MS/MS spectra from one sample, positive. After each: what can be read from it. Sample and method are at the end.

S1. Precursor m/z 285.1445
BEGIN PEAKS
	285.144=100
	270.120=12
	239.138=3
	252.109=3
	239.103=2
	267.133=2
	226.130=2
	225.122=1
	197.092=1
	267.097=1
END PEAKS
[M+H]+ of C13H20N2O5; best candidate, uncertain: Palythene, CC=CNC1=C(OC)C(=NCC(=O)O)CC(O)(CO)C1. Elutes at 0.6 min.
Assigned peaks: 197.092 = C9H13N2O3+; 225.122 = C11H17N2O3+; 226.130 = C11H18N2O3+•; 239.103 = C11H15N2O4+; 239.138 = C12H19N2O3+; 252.109 = C12H16N2O4+•; 267.133 = C13H19N2O4+; 270.120 = C12H18N2O5+•; 285.144 = C13H21N2O5+ precursor
Possible structures for C13H20N2O5 [M+H]+ (probability): 0.61 Palythene, CC=CNC1=C(OC)C(=NCC(=O)O)CC(O)(CO)C1; 0.04 CC=C(NC1=C(OC)C(=NC)CC(O)(CO)C1)C(=O)O (in silico); 0.03 COC1=C(NCC(=O)O)CCCCCC1=NCC(=O)O; 0.32 something else

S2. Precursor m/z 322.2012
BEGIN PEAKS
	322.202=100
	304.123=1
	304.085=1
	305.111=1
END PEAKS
Tentative composition C18H28NO4+. Elutes at 0.7 min.

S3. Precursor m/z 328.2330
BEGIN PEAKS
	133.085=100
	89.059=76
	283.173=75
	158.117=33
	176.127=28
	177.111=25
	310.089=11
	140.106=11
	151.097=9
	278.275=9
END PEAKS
Tentative composition C14H34NO7+. Elutes at 0.7 min.
Assigned peaks: 89.059 = C4H9O2+; 133.085 = C6H13O3+; 151.097 = C6H15O4+; 158.117 = C8H16NO2+; 176.127 = C8H18NO3+; 177.111 = C8H17O4+; 283.173 = C12H27O7+

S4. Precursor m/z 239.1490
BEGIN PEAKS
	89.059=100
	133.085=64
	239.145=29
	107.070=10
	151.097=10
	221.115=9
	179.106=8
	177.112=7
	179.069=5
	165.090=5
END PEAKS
Likely pentaethylene glycol, OCCOCCOCCOCCOCCO or a close isomer (C10H22O6, [M+H]+). Likely class: Organooxygen compounds. Elutes at 0.8 min.
Assigned peaks: 89.059 = C4H9O2+; 107.070 = C4H11O3+; 133.085 = C6H13O3+; 151.097 = C6H15O4+; 177.112 = C8H17O4+; 239.145 = C10H23O6+ precursor
Possible structures for C10H22O6 [M+H]+ (probability): 0.49 pentaethylene glycol, OCCOCCOCCOCCOCCO; 0.51 something else

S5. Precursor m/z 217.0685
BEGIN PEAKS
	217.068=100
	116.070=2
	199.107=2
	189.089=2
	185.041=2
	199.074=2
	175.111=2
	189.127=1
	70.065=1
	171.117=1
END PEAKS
Losses from the precursor: CH4O to 185.041. Small ions: 70.065 C4H8N+. Possible markers: 70.065 (proline immonium). Elutes at 0.8 min.

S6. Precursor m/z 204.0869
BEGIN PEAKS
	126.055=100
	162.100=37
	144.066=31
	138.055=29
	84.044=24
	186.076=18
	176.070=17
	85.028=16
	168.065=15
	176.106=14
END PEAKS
Losses from the precursor: H2O to 186.076, 2 H2O to 168.065, C2H4O2 to 144.066. Small ions: 138.055 C7H8NO2+, 126.055 C6H8NO2+, 85.028 C4H5O2+, 84.044 C4H6NO+. Possible markers: 84.044 (glutamate or glutamine fragment). Elutes at 0.8 min.

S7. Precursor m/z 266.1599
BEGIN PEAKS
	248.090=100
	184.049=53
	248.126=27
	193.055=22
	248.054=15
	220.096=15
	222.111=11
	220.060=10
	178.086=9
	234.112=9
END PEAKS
Tentative composition C11H24NO6+. The call may need more than this one scan. Elutes at 0.8 min.

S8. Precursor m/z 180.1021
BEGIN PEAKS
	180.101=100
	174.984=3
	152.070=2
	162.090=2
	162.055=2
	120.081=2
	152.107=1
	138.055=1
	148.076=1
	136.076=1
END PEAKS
Tentative composition C10H14NO2+. Elutes at 0.9 min.
Assigned peaks: 120.081 = C8H10N+; 136.076 = C8H10NO+; 138.055 = C7H8NO2+; 148.076 = C9H10NO+; 152.070 = C8H10NO2+; 152.107 = C9H14NO+; 162.090 = C10H12NO+; 180.101 = C10H14NO2+ precursor
Possible structures for C10H13NO2 [M+H]+ (probability): 0.13 7-methoxy-1,2,3,4-tetrahydroquinolin-6-ol, COc1cc2c(cc1O)CCCN2; 0.03 1-methyl-6,7,8,8a-tetrahydro-5H-quinoline-2,3-dione, CN1C(=O)C(=O)C=C2CCCCC21; 0.03 6-methoxy-1,2,3,4-tetrahydroquinolin-5-ol, COc1ccc2c(c1O)CCCN2; 0.81 something else

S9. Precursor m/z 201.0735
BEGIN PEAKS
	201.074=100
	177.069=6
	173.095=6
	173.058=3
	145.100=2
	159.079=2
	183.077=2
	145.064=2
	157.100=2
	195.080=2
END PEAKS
No confident match or formula. Elutes at 0.9 min.

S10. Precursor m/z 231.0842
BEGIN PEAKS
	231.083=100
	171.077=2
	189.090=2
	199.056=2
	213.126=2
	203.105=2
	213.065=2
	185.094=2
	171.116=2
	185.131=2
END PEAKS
Losses from the precursor: CH4O to 199.056. Small ions: 171.116 C13H15+. Elutes at 0.9 min.

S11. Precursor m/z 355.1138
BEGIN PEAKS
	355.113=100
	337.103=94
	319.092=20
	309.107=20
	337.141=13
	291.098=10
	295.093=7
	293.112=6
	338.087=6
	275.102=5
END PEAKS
C15H19N2O8+; most likely C15H18N2O8 as [M+H]+. No structure assigned. Elutes at 0.9 min.
Assigned peaks: 275.102 = C14H15N2O4+; 293.112 = C14H17N2O5+; 309.107 = C14H17N2O6+; 319.092 = C15H15N2O6+; 337.103 = C15H17N2O7+; 338.087 = C15H16NO8+; 355.113 = C15H19N2O8+ precursor
Possible structures for C15H18N2O8 [M+H]+ (probability): 0.08 O=C(O)CCCC(NC=CC1=CC(C(=O)O)=NC(C(=O)O)C1)C(=O)O (in silico); 0.04 Nc1c(CC(=O)O)c(N)c(CC(=O)O)c(CC(=O)O)c1CCC(=O)O; 0.03 Nc1c(CCC(=O)O)c(CC(=O)O)c(N)c(CC(=O)O)c1CC(=O)O; 0.85 something else

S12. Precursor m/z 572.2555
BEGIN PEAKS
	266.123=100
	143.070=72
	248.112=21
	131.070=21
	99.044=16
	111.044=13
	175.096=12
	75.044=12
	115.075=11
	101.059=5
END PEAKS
Tentative composition C23H42NO15+. Elutes at 0.9 min.
Assigned peaks: 75.044 = C3H7O2+; 99.044 = C5H7O2+; 101.059 = C5H9O2+; 111.044 = C6H7O2+; 115.075 = C6H11O2+; 131.070 = C6H11O3+; 143.070 = C7H11O3+; 175.096 = C8H15O4+; 248.112 = C10H18NO6+; 266.123 = C10H20NO7+

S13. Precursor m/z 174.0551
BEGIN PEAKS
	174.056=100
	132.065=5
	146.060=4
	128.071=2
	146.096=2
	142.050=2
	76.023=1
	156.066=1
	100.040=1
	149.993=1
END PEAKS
Tentative composition C10H8NO2+. Elutes at 1.0 min.

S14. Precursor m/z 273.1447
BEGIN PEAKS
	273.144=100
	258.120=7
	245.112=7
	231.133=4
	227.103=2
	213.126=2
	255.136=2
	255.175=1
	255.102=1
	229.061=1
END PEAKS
Candidate ion formulas, none certain: C12H21N2O5+ (score 0.74, explains 36%). Top candidate: [M+H]+ of C12H20N2O5. Under C12H21N2O5+: assigned ions: 245.112 C10H17N2O5+, 231.133 C10H19N2O4+, 227.103 C10H15N2O4+. Losses from the precursor: C2H4 to 245.112, C2H2O to 231.133, C2H6O to 227.103. Elutes at 1.1 min.

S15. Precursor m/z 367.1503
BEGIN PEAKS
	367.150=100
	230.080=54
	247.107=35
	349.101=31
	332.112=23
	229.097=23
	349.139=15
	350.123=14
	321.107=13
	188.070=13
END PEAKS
[M+H]+ of C17H22N2O7; best candidate, uncertain: Tryptophan 2-C-mannoside, NC(Cc1c(C2OC(CO)C(O)C(O)C2O)[nH]c2ccccc12)C(=O)O. Elutes at 1.1 min.
Assigned peaks: 188.070 = C11H10NO2+; 229.097 = C13H13N2O2+; 230.080 = C13H12NO3+; 247.107 = C13H15N2O3+; 321.107 = C15H17N2O6+; 332.112 = C17H18NO6+; 350.123 = C17H20NO7+; 367.150 = C17H23N2O7+ precursor
Possible structures for C17H22N2O7 [M+H]+ (probability): 0.60 Tryptophan 2-C-mannoside, NC(Cc1c(C2OC(CO)C(O)C(O)C2O)[nH]c2ccccc12)C(=O)O; 0.10 O=C(O)C1Cc2c([nH]c3ccccc23)C(C(O)C(O)C(O)C(O)CO)N1; 0.06 1-beta-D-Glucopyranosyl-L-tryptophan, NC(Cc1cn(C2OC(CO)C(O)C(O)C2O)c2ccccc12)C(=O)O; 0.24 something else

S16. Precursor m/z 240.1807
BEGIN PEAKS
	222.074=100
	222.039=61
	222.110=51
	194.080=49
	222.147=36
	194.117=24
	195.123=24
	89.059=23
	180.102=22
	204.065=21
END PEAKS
The ion is C10H26NO5+. A better scan would help confirm this. Elutes at 1.2 min.

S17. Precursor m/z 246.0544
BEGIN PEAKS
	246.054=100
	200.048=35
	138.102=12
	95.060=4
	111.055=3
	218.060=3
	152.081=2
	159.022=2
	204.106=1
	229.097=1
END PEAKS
Candidate ion formulas, none certain: C8H12N3O4S+ (score 0.97, explains 58%). Top candidate: [M+H]+ of C8H11N3O4S. Under C8H12N3O4S+: peaks explained: 200.048 C7H10N3O2S+, 159.022 C5H7N2O2S+, 152.081 C7H10N3O+, 138.102 C7H12N3+, 111.055 C5H7N2O+, 95.060 C5H7N2+. Losses from the precursor: CH2O2 to 200.048. Elutes at 1.2 min.

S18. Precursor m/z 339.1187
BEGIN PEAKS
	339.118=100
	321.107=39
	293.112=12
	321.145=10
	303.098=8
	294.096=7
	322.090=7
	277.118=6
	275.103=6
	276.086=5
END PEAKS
C15H19N2O7+; most likely C15H18N2O7 as [M+H]+. No structure assigned. Elutes at 1.2 min.
Assigned peaks: 276.086 = C14H14NO5+; 277.118 = C14H17N2O4+; 293.112 = C14H17N2O5+; 294.096 = C14H16NO6+; 321.107 = C15H17N2O6+; 322.090 = C15H16NO7+; 339.118 = C15H19N2O7+ precursor

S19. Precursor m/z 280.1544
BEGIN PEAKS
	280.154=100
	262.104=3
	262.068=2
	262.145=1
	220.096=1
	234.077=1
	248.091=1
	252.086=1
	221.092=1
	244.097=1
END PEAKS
Tentative composition C15H22NO4+. A better scan would help confirm this. Elutes at 1.3 min.

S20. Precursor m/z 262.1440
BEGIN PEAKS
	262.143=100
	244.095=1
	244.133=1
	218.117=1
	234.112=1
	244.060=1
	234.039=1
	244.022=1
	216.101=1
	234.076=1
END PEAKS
Tentative composition C15H20NO3+. A better scan would help confirm this. Elutes at 1.4 min.

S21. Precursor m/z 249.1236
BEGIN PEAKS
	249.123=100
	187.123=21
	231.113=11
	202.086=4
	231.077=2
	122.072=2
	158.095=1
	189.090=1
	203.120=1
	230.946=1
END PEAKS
C13H17N2O3+; most likely C13H16N2O3 as [M+H]+. No structure assigned. Elutes at 1.4 min.
Assigned peaks: 158.095 = C11H12N+; 187.123 = C12H15N2+; 189.090 = C12H13O2+; 202.086 = C12H12NO2+; 249.123 = C13H17N2O3+ precursor

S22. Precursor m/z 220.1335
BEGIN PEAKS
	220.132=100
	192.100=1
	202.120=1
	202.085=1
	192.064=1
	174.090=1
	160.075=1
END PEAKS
C13H18NO2+; most likely C13H17NO2 as [M+H]+. No structure assigned. Elutes at 1.4 min.

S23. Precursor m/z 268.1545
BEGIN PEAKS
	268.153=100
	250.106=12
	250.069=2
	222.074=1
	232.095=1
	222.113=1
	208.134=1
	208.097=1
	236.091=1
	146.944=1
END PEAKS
The ion is C14H22NO4+. This ion alone may not settle the call. Elutes at 1.5 min.

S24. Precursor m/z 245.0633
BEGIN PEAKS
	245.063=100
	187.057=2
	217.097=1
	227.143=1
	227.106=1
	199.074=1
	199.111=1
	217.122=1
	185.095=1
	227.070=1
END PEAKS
Tentative composition C8H14NaO7+. Elutes at 1.5 min.

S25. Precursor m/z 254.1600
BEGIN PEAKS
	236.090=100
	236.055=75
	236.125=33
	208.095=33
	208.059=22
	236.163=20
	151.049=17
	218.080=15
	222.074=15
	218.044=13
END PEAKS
The ion is C10H24NO6+. A better scan would help confirm this. Elutes at 1.6 min.

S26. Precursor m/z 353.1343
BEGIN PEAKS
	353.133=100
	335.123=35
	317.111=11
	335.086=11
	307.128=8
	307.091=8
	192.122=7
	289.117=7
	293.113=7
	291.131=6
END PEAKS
Tentative composition C16H21N2O7+. A better scan would help confirm this. Elutes at 1.6 min.
Assigned peaks: 289.117 = C15H17N2O4+; 293.113 = C14H17N2O5+; 307.091 = C14H15N2O6+; 307.128 = C15H19N2O5+; 317.111 = C16H17N2O5+; 335.123 = C16H19N2O6+; 353.133 = C16H21N2O7+ precursor

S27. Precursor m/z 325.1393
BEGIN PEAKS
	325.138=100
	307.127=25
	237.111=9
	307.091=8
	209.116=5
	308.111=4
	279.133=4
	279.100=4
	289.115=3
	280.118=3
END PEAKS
C15H21N2O6+; most likely C15H20N2O6 as [M+H]+. No structure assigned. Elutes at 1.6 min.
Assigned peaks: 209.116 = C12H17O3+; 237.111 = C13H17O4+; 279.133 = C14H19N2O4+; 307.127 = C15H19N2O5+; 308.111 = C15H18NO6+; 325.138 = C15H21N2O6+ precursor

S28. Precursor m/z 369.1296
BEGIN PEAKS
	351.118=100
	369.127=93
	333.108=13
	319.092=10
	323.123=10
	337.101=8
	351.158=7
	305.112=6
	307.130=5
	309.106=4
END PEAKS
C16H21N2O8+; most likely C16H20N2O8 as [M+H]+. No structure assigned. Elutes at 1.7 min.
Assigned peaks: 305.112 = C15H17N2O5+; 309.106 = C14H17N2O6+; 319.092 = C15H15N2O6+; 323.123 = C15H19N2O6+; 337.101 = C15H17N2O7+; 351.118 = C16H19N2O7+; 369.127 = C16H21N2O8+ precursor

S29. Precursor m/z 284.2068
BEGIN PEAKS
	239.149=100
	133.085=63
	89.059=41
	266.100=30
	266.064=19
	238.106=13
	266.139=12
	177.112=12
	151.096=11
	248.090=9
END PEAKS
Tentative composition C12H30NO6+. Elutes at 1.8 min.
Assigned peaks: 89.059 = C4H9O2+; 133.085 = C6H13O3+; 151.096 = C6H15O4+; 239.149 = C10H23O6+

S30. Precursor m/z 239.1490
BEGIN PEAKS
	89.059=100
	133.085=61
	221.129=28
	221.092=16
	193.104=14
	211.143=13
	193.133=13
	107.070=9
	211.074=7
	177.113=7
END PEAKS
[M+H]+ of C10H22O6, probably pentaethylene glycol, OCCOCCOCCOCCOCCO. Likely class: Organooxygen compounds. Elutes at 1.8 min.
Assigned peaks: 89.059 = C4H9O2+ (piece *CCOCCO); 107.070 = C4H11O3+ (piece *OCCOCCO); 133.085 = C6H13O3+ (piece *CCOCCOCCO)
Possible structures for C10H22O6 [M+H]+ (probability): 0.75 pentaethylene glycol, OCCOCCOCCOCCOCCO; 0.25 something else

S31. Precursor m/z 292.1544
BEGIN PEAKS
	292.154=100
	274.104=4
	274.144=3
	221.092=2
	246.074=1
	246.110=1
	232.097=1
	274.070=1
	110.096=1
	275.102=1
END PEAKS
Tentative composition C16H22NO4+. Elutes at 1.8 min.

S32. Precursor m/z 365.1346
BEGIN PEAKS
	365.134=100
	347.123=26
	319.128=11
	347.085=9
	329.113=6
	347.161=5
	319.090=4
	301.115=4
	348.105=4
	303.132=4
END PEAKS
Losses from the precursor: NH3 to 348.105, H2O to 347.123, 2 H2O to 329.113, CH2O2 to 319.128. Elutes at 1.8 min.

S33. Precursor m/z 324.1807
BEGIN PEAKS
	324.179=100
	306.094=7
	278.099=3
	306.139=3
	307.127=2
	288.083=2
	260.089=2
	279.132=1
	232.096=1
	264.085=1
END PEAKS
Tentative composition C17H26NO5+. The call may need more than this one scan. Elutes at 1.8 min.

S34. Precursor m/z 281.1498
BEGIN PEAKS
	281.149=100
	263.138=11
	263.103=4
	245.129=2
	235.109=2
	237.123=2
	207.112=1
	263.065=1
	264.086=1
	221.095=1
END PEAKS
The ion is C14H21N2O4+. A better scan would help confirm this. Elutes at 1.9 min.
Assigned peaks: 207.112 = C11H15N2O2+; 237.123 = C12H17N2O3+; 263.138 = C14H19N2O3+; 281.149 = C14H21N2O4+ precursor

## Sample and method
Source given for the study: environmental samples
Acquired on: LTQ Orbitrap Elite
Material: seawater or river water
Setting: surf zone
Method: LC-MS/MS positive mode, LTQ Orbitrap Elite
Extract: PPL solid-phase extraction
Latitude and longitude as deposited: 32.58 N, 117.13 W
Site: Imperial Beach
Study: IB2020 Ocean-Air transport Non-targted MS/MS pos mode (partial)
